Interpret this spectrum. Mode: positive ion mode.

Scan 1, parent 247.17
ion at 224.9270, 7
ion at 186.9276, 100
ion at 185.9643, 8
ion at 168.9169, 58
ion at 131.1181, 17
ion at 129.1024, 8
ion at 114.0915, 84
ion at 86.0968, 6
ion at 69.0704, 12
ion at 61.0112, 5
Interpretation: Small ions: 86.0968 C5H12N+, 69.0704 C5H9+. No confident formula. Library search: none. Eluted at 1.2 min.

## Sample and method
Species: Euphorbiaceae
Acquired on: Q-Exactive Plus
Preparation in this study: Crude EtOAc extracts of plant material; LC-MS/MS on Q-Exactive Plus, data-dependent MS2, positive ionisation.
Method: Q-Exactive Plus, ddMS2, positive mode
Setting: New Caledonia
Extract: ethyl acetate
Material: plant crude extract
Title: New Caledonian Euphorbiaceae part2
Repository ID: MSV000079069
